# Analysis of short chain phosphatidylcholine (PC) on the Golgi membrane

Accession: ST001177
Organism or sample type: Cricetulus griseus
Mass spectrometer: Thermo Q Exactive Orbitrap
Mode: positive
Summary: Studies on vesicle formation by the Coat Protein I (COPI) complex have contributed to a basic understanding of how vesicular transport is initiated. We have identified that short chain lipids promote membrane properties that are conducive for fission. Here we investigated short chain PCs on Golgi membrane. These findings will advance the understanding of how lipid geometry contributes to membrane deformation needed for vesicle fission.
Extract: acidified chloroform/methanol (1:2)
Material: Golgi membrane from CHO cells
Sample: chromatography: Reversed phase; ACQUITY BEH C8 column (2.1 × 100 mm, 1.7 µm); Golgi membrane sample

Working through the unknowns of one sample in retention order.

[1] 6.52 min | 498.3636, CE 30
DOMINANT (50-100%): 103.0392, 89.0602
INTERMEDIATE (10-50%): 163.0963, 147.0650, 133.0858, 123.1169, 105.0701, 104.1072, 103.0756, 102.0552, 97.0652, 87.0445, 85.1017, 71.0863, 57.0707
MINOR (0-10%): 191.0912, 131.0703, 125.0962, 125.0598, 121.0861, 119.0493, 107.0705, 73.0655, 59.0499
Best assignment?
[M+NH4]+ of C24H48O9; a weak lead is CCCCCCCCCCOCCOCCOCCOCCOCCOCCOCC(=O)O or something close to it.
Assigned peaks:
  m/z 191.0912 C8H15O5+
  m/z 163.0963 C7H15O4+
  m/z 147.0650 C6H11O4+
  m/z 133.0858 C6H13O3+
  m/z 131.0703 C6H11O3+
  m/z 125.0962 C8H13O+
  m/z 125.0598 C7H9O2+
  m/z 121.0861 C5H13O3+
  m/z 119.0493 C8H7O+
  m/z 107.0705 C4H11O3+
  m/z 105.0701 C8H9+
  m/z 103.0756 C5H11O2+
  m/z 103.0392 C4H7O3+
  m/z 97.0652 C6H9O+
  m/z 89.0602 C4H9O2+
  m/z 87.0445 C4H7O2+
  m/z 85.1017 C6H13+
  m/z 73.0655 C4H9O+
  m/z 71.0863 C5H11+
  m/z 59.0499 C3H7O+
  m/z 57.0707 C4H9+
Structure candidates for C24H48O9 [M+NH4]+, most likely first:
  CCCCCCCCCCOCCOCCOCCOCCOCCOCCOCC(=O)O 0.56
  not listed 0.44

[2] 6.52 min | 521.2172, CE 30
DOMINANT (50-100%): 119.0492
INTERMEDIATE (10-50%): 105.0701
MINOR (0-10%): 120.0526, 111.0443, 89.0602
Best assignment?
Ranked ion formulas (unconfirmed): C18H37N2O15+ (100% of fragment height). Fragments with one fitting formula: 105.0701 C8H9+, 89.0602 C4H9O2+.

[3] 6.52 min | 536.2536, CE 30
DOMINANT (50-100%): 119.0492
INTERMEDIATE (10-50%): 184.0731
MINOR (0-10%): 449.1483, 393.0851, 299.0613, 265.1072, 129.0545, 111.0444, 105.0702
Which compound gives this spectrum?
Fragments with one fitting formula: 111.0444 C6H7O2+, 105.0702 C8H9+.

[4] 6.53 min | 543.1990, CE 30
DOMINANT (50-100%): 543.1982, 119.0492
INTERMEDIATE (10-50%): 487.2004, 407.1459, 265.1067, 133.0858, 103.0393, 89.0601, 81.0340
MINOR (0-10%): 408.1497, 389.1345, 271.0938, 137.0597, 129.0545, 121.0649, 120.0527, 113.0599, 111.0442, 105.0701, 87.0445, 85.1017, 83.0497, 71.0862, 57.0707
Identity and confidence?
Ranked ion formulas (unconfirmed): C30H32NaO8+ (87% of fragment height). Fragments with one fitting formula: 133.0858 C6H13O3+, 121.0649 C8H9O+, 111.0442 C6H7O2+, 105.0701 C8H9+, 103.0393 C4H7O3+, 89.0601 C4H9O2+, 87.0445 C4H7O2+, 85.1017 C6H13+, 81.0340 C5H5O+, 71.0862 C5H11+. Commonly read as 89.0601 (polyethylene glycol unit), though other structures fit.

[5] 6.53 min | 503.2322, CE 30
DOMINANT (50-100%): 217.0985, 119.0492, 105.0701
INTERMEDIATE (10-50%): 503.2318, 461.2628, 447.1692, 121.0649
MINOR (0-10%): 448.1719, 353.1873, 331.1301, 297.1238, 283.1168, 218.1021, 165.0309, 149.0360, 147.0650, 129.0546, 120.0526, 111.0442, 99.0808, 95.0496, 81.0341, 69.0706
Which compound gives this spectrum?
Fragments with one fitting formula: 129.0546 C6H9O3+, 121.0649 C8H9O+, 111.0442 C6H7O2+, 105.0701 C8H9+, 95.0496 C6H7O+.

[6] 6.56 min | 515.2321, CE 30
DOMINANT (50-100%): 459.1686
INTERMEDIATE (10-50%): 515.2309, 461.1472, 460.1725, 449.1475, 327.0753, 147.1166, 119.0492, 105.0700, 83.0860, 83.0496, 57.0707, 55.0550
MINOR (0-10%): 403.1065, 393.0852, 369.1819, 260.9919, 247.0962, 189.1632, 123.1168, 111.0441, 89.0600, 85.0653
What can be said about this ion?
Fragments with one fitting formula: 147.1166 C11H15+, 111.0441 C6H7O2+, 105.0700 C8H9+, 89.0600 C4H9O2+, 83.0860 C6H11+, 83.0496 C5H7O+.

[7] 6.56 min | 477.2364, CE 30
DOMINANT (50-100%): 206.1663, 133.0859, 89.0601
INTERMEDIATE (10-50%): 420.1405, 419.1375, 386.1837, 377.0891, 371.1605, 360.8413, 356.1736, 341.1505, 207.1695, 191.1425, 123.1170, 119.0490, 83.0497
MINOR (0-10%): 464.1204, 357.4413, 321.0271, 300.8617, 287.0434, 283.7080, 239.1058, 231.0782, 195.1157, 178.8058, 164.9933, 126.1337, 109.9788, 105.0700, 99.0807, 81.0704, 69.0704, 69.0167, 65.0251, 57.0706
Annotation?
Fragments with one fitting formula: 133.0859 C6H13O3+, 105.0700 C8H9+, 99.0807 C6H11O+, 89.0601 C4H9O2+, 83.0497 C5H7O+, 81.0704 C6H9+, 69.0704 C5H9+. Commonly read as 133.0859 (polyethylene glycol unit), 89.0601 (polyethylene glycol unit), though other structures fit.

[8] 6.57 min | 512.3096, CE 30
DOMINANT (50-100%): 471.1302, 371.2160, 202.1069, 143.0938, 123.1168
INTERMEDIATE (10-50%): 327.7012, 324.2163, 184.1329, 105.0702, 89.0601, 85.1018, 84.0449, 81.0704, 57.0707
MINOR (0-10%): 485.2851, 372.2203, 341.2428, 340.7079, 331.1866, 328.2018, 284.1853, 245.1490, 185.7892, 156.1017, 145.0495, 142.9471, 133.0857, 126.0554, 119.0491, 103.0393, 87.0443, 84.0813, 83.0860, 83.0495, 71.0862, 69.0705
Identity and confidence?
Fragments with one fitting formula: 105.0702 C8H9+, 103.0393 C4H7O3+, 89.0601 C4H9O2+, 87.0443 C4H7O2+, 85.1018 C6H13+, 84.0813 C5H10N+, 84.0449 C4H6NO+, 83.0495 C5H7O+, 81.0704 C6H9+, 71.0862 C5H11+, 69.0705 C5H9+. Commonly read as 89.0601 (polyethylene glycol unit), 84.0449 (glutamate or glutamine fragment), though other structures fit.
